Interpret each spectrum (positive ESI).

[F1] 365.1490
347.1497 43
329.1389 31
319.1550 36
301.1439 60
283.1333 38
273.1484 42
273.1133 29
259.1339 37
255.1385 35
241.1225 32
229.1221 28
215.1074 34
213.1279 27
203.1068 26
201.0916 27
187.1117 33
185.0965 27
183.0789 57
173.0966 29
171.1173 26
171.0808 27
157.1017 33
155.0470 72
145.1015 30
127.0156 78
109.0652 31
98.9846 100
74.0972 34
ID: The ion is C12H31O8P2+. tR 4.5 min.

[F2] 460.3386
442.2942 9
387.2503 14 C19H35N2O6+
369.2384 24
355.2214 12
337.2116 28
259.2009 5
242.1752 25 C13H24NO3+
228.1594 19 C12H22NO3+
227.1754 8 C12H23N2O2+
210.1492 100 C12H20NO2+
182.1544 25 C11H20NO+
140.0700 5
131.0857 3
128.0708 10 C6H10NO2+
114.0918 7 C6H12NO+
111.0444 10 C6H7O2+
109.0652 3
100.1126 23 C6H14N+
89.0604 5
83.0861 3
74.0971 92 C4H12N+
57.0706 7 C4H9+
55.0549 3
ID: Ion C23H46N3O6+, likely [M+NH4]+ of C23H42N2O6; structure open. tR 4.7 min.

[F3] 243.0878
243.0874 100 C12H11N4O2+ (precursor)
225.1275 2
216.1009 1
216.0769 25 C11H10N3O2+
215.1068 1
201.1272 1
201.0904 1
200.0819 6 C11H10N3O+
198.0663 5 C11H8N3O+
197.1326 4
197.0969 3
190.0977 1
187.1116 1
183.1168 2
183.0798 1
173.1324 1
173.0964 1
172.0871 25 C10H10N3+
171.1166 1
169.1010 3
159.1167 1
157.1012 1
155.0853 2
145.1011 1
143.0854 1
141.0696 1
107.0858 1
105.0698 1
ID: Tentatively lumichrome, Cc1cc2nc3[nH]c(=O)[nH]c(=O)c3nc2cc1C (C12H10N4O2, [M+H]+). Class: Pteridines and derivatives. tR 4.6 min.
Possible structures for C12H10N4O2 [M+H]+ (probability): 0.66 lumichrome, Cc1cc2nc3[nH]c(=O)[nH]c(=O)c3nc2cc1C | 0.07 8,9-dimethyl-1H-pyrimido[5,4-c]cinnoline-2,4-dione, Cc1cc2nnc3c(=O)[nH]c(=O)[nH]c3c2cc1C | 0.27 other

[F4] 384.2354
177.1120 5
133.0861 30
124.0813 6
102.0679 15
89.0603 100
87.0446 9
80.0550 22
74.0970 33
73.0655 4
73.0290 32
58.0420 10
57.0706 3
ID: Fragments with one fitting formula: 133.0861 C6H13O3+, 89.0603 C4H9O2+, 87.0446 C4H7O2+, 74.0970 C4H12N+, 73.0290 C3H5O2+. Commonly read as 133.0861 (polyethylene glycol unit), 89.0603 (polyethylene glycol unit), though other structures fit. tR 4.4 min.

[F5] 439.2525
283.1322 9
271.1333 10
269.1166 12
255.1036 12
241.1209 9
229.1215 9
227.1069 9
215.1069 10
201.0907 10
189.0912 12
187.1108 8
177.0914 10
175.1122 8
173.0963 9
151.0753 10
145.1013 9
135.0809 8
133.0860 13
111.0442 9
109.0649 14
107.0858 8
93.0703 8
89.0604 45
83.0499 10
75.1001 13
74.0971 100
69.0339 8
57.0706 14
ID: Fragments with one fitting formula: 173.0963 C12H13O+, 145.1013 C11H13+, 135.0809 C9H11O+, 133.0860 C6H13O3+, 111.0442 C6H7O2+, 109.0649 C7H9O+, 107.0858 C8H11+, 93.0703 C7H9+, 89.0604 C4H9O2+, 83.0499 C5H7O+, 74.0971 C4H12N+, 69.0339 C4H5O+, 57.0706 C4H9+. Commonly read as 89.0604 (polyethylene glycol unit), though other structures fit. tR 4.7 min.

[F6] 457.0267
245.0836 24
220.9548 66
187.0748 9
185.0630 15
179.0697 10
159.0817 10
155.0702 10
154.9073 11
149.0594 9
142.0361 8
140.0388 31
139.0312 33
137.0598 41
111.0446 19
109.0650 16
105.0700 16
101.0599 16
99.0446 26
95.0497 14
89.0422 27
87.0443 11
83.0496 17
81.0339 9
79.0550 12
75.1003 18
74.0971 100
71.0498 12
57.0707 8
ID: Fragments with one fitting formula: 111.0446 C6H7O2+, 109.0650 C7H9O+, 105.0700 C8H9+, 101.0599 C5H9O2+, 99.0446 C5H7O2+, 95.0497 C6H7O+, 87.0443 C4H7O2+, 83.0496 C5H7O+, 81.0339 C5H5O+, 79.0550 C6H7+, 74.0971 C4H12N+, 71.0498 C4H7O+. tR 4.5 min.

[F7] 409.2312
409.2312 100 C19H34N2NaO6+ (precursor)
363.1448 9
345.1304 14
327.1600 9
303.1235 8
299.1650 8
299.1282 10
281.1840 13 C13H26N2NaO3+
271.1322 10
257.1179 10 C16H17O3+
255.1391 9 C17H19O2+
253.1217 8
243.1013 11
239.1061 9
229.1222 8
227.1068 10
215.1073 9 C14H15O2+
213.0916 8 C14H13O2+
199.1123 9 C14H15O+
189.0914 8 C12H13O2+
175.0754 8 C11H11O2+
173.0959 8 C12H13O+
169.1014 10 C13H13+
159.0801 8 C11H11O+
135.0807 9 C9H11O+
123.0805 10 C8H11O+
83.0496 8 C5H7O+
74.0971 44 C4H12N+
ID: Ion C19H34N2NaO6+, likely [M+Na]+ of C19H34N2O6; structure open. This ion alone may not settle the call. tR 4.7 min.

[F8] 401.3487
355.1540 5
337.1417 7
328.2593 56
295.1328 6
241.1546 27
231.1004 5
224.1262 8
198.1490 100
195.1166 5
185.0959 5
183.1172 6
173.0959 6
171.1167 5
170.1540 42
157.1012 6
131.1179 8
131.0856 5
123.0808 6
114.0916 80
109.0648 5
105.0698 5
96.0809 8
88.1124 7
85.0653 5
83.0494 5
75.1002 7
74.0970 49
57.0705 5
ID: Fragments with one fitting formula: 157.1012 C12H13+, 131.1179 C6H15N2O+, 131.0856 C10H11+, 123.0808 C8H11O+, 114.0916 C6H12NO+, 105.0698 C8H9+, 96.0809 C6H10N+, 88.1124 C5H14N+, 85.0653 C5H9O+, 83.0494 C5H7O+, 74.0970 C4H12N+. tR 4.6 min.

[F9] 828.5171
740.4764 4
303.3352 5
177.1142 6
133.0861 41 C6H13O3+
89.0603 100 C4H9O2+
87.0447 18 C4H7O2+
ID: Tentatively OCCOCCOCCOCCOCCOCCOCCOCCOCCOCCOCCOCCOCCOCCOCCOCCOCCOCCO (C36H74O19, [M+NH4]+). Class: Organooxygen compounds. tR 4.6 min.
Possible structures for C36H74O19 [M+NH4]+ (probability): 0.69 OCCOCCOCCOCCOCCOCCOCCOCCOCCOCCOCCOCCOCCOCCOCCOCCOCCOCCO | 0.31 other

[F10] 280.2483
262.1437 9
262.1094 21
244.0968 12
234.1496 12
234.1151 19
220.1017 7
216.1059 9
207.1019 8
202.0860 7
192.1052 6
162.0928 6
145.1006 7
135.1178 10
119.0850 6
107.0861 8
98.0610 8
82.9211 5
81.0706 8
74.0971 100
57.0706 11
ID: Fragments with one fitting formula: 74.0971 C4H12N+. tR 4.4 min.

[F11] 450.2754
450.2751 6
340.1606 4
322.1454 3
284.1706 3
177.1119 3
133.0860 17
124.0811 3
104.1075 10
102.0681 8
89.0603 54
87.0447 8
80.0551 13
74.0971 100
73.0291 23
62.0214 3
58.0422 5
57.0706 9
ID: Fragments with one fitting formula: 133.0860 C6H13O3+, 104.1075 C5H14NO+, 89.0603 C4H9O2+, 87.0447 C4H7O2+, 74.0971 C4H12N+, 73.0291 C3H5O2+. Commonly read as 133.0860 (polyethylene glycol unit), 89.0603 (polyethylene glycol unit), though other structures fit. tR 4.8 min.

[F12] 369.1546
351.1464 19
305.1388 18 C17H21O5+
287.1271 22
259.1327 20
245.1166 24
243.1372 17
241.1229 15 C16H17O2+
227.1063 18
219.0056 17
217.1220 18
210.1489 21
199.1110 16
189.0906 21
187.1123 16 C13H15O+
185.0961 17 C13H13O+
175.0750 20 C11H11O2+
173.0961 16 C12H13O+
161.0961 17 C11H13O+
159.0804 19 C11H11O+
157.1011 20 C12H13+
145.1009 17 C11H13+
135.0803 17 C9H11O+
119.0859 18 C9H11+
109.0651 21 C7H9O+
107.0858 20 C8H11+
83.0496 16 C5H7O+
74.0971 100
57.0705 15 C4H9+
ID: Ion C18H25O8+, likely [M+H]+ of C18H24O8; structure open. tR 4.6 min.

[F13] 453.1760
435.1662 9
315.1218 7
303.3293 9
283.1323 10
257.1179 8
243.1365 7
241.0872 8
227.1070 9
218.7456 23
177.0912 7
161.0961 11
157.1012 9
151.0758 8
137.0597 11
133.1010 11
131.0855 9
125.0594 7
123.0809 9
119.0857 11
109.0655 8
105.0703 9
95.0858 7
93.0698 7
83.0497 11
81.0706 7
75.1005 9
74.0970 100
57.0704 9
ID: Best ion formula, uncertain: C22H29O10+. A better scan would help confirm this. Much of the strong signal is not assigned to this ion. tR 4.5 min.

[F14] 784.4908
641.5027 4
566.4363 4
177.1120 8 C8H17O4+ (piece *CCOCCOCCOCCO)
133.0859 40 C6H13O3+ (piece *CCOCCOCCO)
131.0707 4 C6H11O3+
89.0602 100 C4H9O2+ (piece *CCOCCO)
87.0446 19 C4H7O2+
67.9781 3
ID: [M+NH4]+ of C34H70O18, probably HO-PEG17-OH, OCCOCCOCCOCCOCCOCCOCCOCCOCCOCCOCCOCCOCCOCCOCCOCCOCCO. Class: Organooxygen compounds. tR 4.5 min.
Possible structures for C34H70O18 [M+NH4]+ (probability): 0.87 HO-PEG17-OH, OCCOCCOCCOCCOCCOCCOCCOCCOCCOCCOCCOCCOCCOCCOCCOCCOCCO | 0.13 other

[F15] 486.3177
486.3165 5 C24H44N3O7+ (precursor)
468.3059 6
355.2220 7
341.2435 5
337.2114 17
303.3136 3
245.1857 8
242.1387 7 C12H20NO4+
228.1596 14 C12H22NO3+
210.1491 65 C12H20NO2+
209.1658 7 C12H21N2O+
182.1541 24 C11H20NO+
140.0699 3
128.0708 7 C6H10NO2+
114.0917 90 C6H12NO+
111.0445 5 C6H7O2+
100.1125 17 C6H14N+
96.0811 4
83.0859 4 C6H11+
83.0496 4
74.0971 100 C4H12N+
57.0706 8 C4H9+
ID: Tentatively O=C(O)CCCCCNC(=O)CCCCCNC(=O)CCCCCNC(=O)CCCCC(=O)O (C24H43N3O7, [M+H]+). Class: Carboxylic acids and derivatives. tR 4.4 min.
Possible structures for C24H43N3O7 [M+H]+ (probability): 0.52 O=C(O)CCCCCNC(=O)CCCCCNC(=O)CCCCCNC(=O)CCCCC(=O)O | 0.03 O=C(O)CCCCCNC(=O)CCCCC(=O)NCCCCCCNC(=O)CCCCC(=O)O (in silico) | 0.45 other

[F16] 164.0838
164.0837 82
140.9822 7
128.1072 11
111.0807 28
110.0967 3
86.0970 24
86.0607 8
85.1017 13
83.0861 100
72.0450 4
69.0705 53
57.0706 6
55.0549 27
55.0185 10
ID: Precursor loses HCl to 128.1072. Fragments with one fitting formula: 128.1072 C7H14NO+, 111.0807 C7H11O+, 86.0970 C5H12N+, 86.0607 C4H8NO+, 85.1017 C6H13+, 83.0861 C6H11+, 69.0705 C5H9+. Commonly read as 86.0970 (leucine or isoleucine immonium), though other structures fit. Formula candidates: C7H15ClNO+ (60% of fragment height). tR 4.7 min.

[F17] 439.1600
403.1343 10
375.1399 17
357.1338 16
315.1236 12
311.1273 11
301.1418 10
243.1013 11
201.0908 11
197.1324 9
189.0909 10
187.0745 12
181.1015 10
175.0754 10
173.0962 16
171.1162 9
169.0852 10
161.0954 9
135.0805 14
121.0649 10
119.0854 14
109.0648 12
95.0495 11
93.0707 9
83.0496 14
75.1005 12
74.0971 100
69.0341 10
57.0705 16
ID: Best ion formula, uncertain: C21H27O10+. tR 4.6 min.

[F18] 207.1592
192.0938 9
189.1278 13
189.0904 19
189.0549 9
179.1061 12
165.0917 14
161.1331 13
161.0963 41
161.0600 15
151.0758 14
147.1167 23
147.0805 32
145.1017 8
133.1014 31
133.0650 22
123.1171 12 C9H15+
123.0808 12 C8H11O+
121.1018 9 C9H13+
119.0860 31 C9H11+
109.0653 10 C7H9O+
107.0859 15 C8H11+
105.0703 31 C8H9+
101.0964 15 C6H13O+
91.0549 14 C7H7+
89.0603 100 C4H9O2+
85.0291 37 C4H5O2+
57.0706 36 C4H9+
55.0549 19 C4H7+
ID: [M+H]+ of C10H22O4; probably Triethylene glycol monobutyl ether, CCCCOCCOCCOCCO or a near isomer. tR 4.4 min.
Possible structures for C10H22O4 [M+H]+ (probability): 0.50 Triethylene glycol monobutyl ether, CCCCOCCOCCOCCO | 0.50 other

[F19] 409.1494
363.1441 17 C19H23O7+
345.1328 21
303.1227 15 C17H19O5+
299.1283 22 C18H19O4+
285.1129 16 C17H17O4+
257.1176 19 C16H17O3+
229.1227 16 C15H17O2+
225.1273 17 C16H17O+
215.1071 16 C14H15O2+
213.1277 17 C15H17O+
211.1129 15 C15H15O+
201.0919 15 C13H13O2+
199.1119 16 C14H15O+
189.0915 16 C12H13O2+
187.1123 17 C13H15O+
177.0909 16 C11H13O2+
173.0969 24 C12H13O+
171.1172 16 C13H15+
169.1015 15 C13H13+
157.1020 17 C12H13+
145.1017 16 C11H13+
135.0803 15 C9H11O+
123.0809 16 C8H11O+
119.0855 18 C9H11+
109.0654 20 C7H9O+
107.0861 16 C8H11+
83.0499 20 C5H7O+
74.0971 100
ID: Ion C20H25O9+, likely [M+H]+ of C20H24O9; structure open. tR 4.7 min.
Possible structures for C20H24O9 [M+H]+ (probability): 0.20 Eurycomanone, C=C1C(O)C2(O)OCC34C(CC5C(C)=CC(=O)C(O)C5(C)C23)OC(=O)C(O)C14O | 0.11 CC1=CC(=O)C(O)C2(C)C1CC1OC(=O)C(O)C3(O)C(C)C4(O)C(=O)OCC13C42 | 0.07 CC1C(=O)OC2C(O)C34C5CC(C(C)(C)C)C36CC(=O)OC6OC4(C(=O)O5)C12O | 0.04 CC1C(=O)OC2CC34C5OC(=O)C3(OC3OC(=O)C(O)C34C(C(C)(C)C)C5O)C21 | 0.58 other

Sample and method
Source given for the study: environmental samples
MS platform: Q Exactive HF
Preparation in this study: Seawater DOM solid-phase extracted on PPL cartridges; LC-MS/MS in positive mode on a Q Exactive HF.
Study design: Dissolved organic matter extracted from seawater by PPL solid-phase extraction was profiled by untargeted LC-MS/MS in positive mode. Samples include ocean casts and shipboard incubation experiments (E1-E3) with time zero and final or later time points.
Setting: incubation experiment E2
Extract: PPL solid-phase extraction
Material: seawater dissolved organic matter
Method: LC-MS/MS positive mode, Q Exactive HF
Study: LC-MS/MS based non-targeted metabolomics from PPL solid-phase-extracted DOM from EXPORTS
